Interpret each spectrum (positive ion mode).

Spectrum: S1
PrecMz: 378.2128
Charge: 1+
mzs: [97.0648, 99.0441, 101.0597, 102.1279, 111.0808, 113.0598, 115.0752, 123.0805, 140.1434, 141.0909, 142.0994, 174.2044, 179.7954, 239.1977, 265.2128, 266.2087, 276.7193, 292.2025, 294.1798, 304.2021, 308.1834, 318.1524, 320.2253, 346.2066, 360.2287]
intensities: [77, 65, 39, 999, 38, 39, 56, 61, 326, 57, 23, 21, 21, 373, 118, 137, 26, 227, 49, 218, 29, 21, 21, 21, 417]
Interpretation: Low-mass fragments fit 140.1434 C9H18N+, 102.1279 C6H16N+. Retention 389 s.

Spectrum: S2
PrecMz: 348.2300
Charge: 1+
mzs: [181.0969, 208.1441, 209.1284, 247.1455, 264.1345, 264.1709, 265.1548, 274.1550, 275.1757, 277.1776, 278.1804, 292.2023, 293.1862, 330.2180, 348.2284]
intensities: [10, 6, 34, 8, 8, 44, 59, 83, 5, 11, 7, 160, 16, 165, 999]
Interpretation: Best ion formula, uncertain: C19H30N3O3+. A better scan would help confirm this. Retention 391 s.
Peaks: 181.0969: C9H13N2O2+; 209.1284: C11H17N2O2+; 247.1455: C14H19N2O2+; 264.1345: C13H18N3O3+; 264.1709: C14H22N3O2+; 265.1548: C14H21N2O3+; 274.1550: C15H20N3O2+; 292.2023: C16H26N3O2+; 293.1862: C16H25N2O3+; 330.2180: C19H28N3O2+; 348.2284: C19H30N3O3+ (precursor)

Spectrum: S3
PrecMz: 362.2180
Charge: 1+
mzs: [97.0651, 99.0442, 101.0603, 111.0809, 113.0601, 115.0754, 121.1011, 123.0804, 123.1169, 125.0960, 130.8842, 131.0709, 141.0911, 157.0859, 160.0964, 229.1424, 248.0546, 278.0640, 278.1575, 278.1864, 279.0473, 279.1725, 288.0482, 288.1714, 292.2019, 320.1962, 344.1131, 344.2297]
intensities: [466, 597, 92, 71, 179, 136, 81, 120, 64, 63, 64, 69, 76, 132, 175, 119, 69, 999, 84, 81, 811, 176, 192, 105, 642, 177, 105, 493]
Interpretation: Best ion formula, uncertain: C17H32NO7+. A better scan would help confirm this. Retention 394 s.

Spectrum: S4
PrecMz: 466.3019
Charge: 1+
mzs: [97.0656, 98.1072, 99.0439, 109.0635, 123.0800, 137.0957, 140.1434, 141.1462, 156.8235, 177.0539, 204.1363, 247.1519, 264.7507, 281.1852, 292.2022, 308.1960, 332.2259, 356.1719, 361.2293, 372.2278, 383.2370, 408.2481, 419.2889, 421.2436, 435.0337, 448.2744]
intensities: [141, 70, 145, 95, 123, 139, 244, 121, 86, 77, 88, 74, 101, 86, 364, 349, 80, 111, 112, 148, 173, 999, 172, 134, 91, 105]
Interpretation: Mass differences fit C2H7N to 421.2436. Low-mass fragments fit 140.1434 C9H18N+. Retention 396 s.

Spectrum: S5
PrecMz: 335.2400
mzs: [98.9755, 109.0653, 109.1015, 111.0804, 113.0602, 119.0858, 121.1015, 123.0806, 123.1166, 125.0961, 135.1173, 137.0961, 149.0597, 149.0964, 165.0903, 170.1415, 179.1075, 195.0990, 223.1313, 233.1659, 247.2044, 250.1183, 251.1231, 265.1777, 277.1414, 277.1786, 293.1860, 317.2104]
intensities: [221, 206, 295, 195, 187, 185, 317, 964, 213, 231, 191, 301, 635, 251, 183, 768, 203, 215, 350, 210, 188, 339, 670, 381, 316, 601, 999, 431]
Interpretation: Low-mass fragments fit 135.1173 C10H15+, 121.1015 C9H13+, 119.0858 C9H11+, 109.1015 C8H13+. Retention 399 s.

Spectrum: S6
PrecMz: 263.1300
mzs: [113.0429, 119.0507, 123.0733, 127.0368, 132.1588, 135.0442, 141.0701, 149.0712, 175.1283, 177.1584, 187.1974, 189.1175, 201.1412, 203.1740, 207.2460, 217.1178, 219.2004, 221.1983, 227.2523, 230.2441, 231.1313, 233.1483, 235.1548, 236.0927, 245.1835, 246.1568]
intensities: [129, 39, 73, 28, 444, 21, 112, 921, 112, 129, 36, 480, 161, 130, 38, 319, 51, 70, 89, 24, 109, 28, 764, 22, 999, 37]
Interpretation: Best ion formula, uncertain: C15H19O4+. A better scan would help confirm this. Much of the strong signal is not assigned to this ion. Retention 401 s.

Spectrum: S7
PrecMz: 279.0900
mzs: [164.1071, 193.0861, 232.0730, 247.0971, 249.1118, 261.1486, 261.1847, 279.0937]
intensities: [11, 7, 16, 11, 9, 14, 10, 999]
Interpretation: Probably not a sample metabolite as such: calcium adduct ion, CaC10H22NO3Cl+. Retention 405 s.

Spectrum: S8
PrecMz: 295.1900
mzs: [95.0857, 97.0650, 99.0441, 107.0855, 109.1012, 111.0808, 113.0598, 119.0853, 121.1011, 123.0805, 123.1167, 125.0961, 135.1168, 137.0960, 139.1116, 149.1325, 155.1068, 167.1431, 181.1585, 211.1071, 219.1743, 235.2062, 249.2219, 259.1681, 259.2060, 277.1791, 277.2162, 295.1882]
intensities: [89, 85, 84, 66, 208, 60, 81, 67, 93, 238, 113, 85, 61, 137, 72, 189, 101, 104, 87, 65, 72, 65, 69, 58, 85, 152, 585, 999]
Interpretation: The ion is C17H27O4+. Retention 410 s.
Peaks: 95.0857: C7H11+; 97.0650: C6H9O+; 99.0441: C5H7O2+; 107.0855: C8H11+; 109.1012: C8H13+; 111.0808: C7H11O+; 113.0598: C6H9O2+; 119.0853: C9H11+; 121.1011: C9H13+; 123.0805: C8H11O+; 123.1167: C9H15+; 125.0961: C8H13O+; 135.1168: C10H15+; 137.0960: C9H13O+; 139.1116: C9H15O+; 149.1325: C11H17+; 155.1068: C9H15O2+; 167.1431: C11H19O+; 181.1585: C12H21O+; 219.1743: C15H23O+; 259.1681: C17H23O2+; 277.1791: C17H25O3+; 295.1882: C17H27O4+ (precursor)

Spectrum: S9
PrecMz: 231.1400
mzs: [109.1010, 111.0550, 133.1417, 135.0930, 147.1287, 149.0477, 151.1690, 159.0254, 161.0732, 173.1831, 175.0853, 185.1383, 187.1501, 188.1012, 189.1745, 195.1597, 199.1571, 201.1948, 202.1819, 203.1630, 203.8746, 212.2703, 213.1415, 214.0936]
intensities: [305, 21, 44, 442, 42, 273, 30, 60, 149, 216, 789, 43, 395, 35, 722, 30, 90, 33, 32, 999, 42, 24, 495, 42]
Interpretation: The ion is C15H19O2+. A better scan would help confirm this. Much of the strong signal is not assigned to this ion. Retention 420 s.

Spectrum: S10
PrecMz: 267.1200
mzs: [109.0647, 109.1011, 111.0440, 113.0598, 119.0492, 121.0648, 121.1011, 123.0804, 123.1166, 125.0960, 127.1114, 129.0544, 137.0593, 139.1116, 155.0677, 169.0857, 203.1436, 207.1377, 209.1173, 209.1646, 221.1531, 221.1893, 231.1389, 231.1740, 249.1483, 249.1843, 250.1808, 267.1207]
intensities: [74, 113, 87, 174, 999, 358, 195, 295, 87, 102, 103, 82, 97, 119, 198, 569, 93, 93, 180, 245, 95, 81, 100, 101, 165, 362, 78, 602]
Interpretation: Best ion formula, uncertain: C14H19O5+. This ion alone may not settle the call. Retention 422 s.
Peaks: 109.0647: C7H9O+; 109.1011: C8H13+; 111.0440: C6H7O2+; 113.0598: C6H9O2+; 119.0492: C8H7O+; 121.0648: C8H9O+; 121.1011: C9H13+; 123.0804: C8H11O+; 123.1166: C9H15+; 125.0960: C8H13O+; 127.1114: C8H15O+; 129.0544: C6H9O3+; 137.0593: C8H9O2+; 139.1116: C9H15O+; 169.0857: C9H13O3+; 209.1173: C12H17O3+; 267.1207: C14H19O5+ (precursor)

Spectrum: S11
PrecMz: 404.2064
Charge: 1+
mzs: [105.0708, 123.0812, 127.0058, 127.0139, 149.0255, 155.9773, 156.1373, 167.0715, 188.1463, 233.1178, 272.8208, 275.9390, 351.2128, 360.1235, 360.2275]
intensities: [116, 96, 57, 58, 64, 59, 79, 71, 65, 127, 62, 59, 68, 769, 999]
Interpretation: Best ion formula, uncertain: C22H31ClN3O2+. A better scan would help confirm this. Much of the strong signal is not assigned to this ion. Retention 424 s.

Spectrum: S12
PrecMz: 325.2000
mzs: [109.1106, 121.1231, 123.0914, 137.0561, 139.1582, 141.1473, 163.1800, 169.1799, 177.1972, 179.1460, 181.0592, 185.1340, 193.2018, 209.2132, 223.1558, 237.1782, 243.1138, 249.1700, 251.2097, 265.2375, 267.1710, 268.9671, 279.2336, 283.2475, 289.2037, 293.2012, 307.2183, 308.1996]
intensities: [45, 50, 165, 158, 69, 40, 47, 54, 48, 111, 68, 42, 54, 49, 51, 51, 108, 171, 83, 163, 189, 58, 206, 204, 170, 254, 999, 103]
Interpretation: Best ion formula, uncertain: C18H29O5+. A better scan would help confirm this. Much of the strong signal is not assigned to this ion. Retention 430 s.

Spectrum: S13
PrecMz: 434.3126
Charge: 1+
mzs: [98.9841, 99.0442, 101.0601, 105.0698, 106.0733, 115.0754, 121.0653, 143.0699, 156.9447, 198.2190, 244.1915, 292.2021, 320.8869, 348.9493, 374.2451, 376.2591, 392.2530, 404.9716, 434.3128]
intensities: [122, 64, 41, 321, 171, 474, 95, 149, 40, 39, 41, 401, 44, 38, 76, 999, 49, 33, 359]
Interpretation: No annotation. Retention 432 s.

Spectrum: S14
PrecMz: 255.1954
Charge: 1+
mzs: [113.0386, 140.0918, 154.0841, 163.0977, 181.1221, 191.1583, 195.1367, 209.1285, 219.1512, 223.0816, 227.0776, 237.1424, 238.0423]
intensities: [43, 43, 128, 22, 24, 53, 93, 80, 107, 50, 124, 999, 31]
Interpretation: The ion is C15H27O3+. A better scan would help confirm this. Much of the strong signal is not assigned to this ion. Retention 437 s.

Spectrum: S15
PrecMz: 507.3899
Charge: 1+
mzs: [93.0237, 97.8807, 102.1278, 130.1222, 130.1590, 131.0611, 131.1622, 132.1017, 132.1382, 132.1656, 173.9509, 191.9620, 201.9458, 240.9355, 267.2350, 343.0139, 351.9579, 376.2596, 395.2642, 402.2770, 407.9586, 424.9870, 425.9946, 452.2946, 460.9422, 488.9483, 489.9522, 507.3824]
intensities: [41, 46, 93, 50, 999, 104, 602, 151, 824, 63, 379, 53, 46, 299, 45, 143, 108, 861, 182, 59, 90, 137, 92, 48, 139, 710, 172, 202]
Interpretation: Low-mass fragments fit 132.1382 C7H18NO+, 130.1590 C8H20N+, 102.1278 C6H16N+. Retention 471 s.

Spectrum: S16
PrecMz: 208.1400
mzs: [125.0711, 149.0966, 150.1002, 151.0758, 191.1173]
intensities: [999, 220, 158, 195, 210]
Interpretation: Unknown. Retention 486 s.

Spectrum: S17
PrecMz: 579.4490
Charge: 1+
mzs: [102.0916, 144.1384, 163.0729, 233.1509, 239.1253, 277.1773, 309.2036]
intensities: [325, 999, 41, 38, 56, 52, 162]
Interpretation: Tentative formulas, best first: C30H64N2O6P+ (score 0.34, explains 100%). Retention 502 s.

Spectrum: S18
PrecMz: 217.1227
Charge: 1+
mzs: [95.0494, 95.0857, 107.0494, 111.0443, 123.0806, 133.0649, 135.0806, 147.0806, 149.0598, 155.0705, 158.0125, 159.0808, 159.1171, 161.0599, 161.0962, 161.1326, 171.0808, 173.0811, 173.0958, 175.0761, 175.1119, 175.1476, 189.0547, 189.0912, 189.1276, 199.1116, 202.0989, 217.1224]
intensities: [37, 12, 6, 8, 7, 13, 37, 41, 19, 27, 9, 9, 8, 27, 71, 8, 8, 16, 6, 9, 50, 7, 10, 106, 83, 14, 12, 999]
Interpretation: Ion C14H17O2+, likely [M+H]+ of C14H16O2; structure open. Retention 516 s.
Peaks: 95.0494: C6H7O+; 95.0857: C7H11+; 107.0494: C7H7O+; 111.0443: C6H7O2+; 123.0806: C8H11O+; 133.0649: C9H9O+; 135.0806: C9H11O+; 147.0806: C10H11O+; 149.0598: C9H9O2+; 159.0808: C11H11O+; 159.1171: C12H15+; 161.0599: C10H9O2+; 161.0962: C11H13O+; 161.1326: C12H17+; 171.0808: C12H11O+; 173.0958: C12H13O+; 175.0761: C11H11O2+; 175.1119: C12H15O+; 189.0912: C12H13O2+; 189.1276: C13H17O+; 199.1116: C14H15O+; 217.1224: C14H17O2+ (precursor)

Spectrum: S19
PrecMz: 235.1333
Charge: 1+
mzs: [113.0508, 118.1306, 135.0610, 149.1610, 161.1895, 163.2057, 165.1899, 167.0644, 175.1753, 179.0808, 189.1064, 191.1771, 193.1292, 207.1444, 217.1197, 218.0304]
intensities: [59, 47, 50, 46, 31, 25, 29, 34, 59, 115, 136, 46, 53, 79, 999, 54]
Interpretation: The ion is C14H19O3+. A better scan would help confirm this. Retention 518 s.

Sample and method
Organism: Homo sapiens
Mass spectrometer: LTQ Orbitrap Velos
Run details: time: 12 h; treatment: icMERS-CoV infection; material: primary lung fibroblasts; method: lipidomics LC-MS/MS, HSST3 column, positive mode
Title: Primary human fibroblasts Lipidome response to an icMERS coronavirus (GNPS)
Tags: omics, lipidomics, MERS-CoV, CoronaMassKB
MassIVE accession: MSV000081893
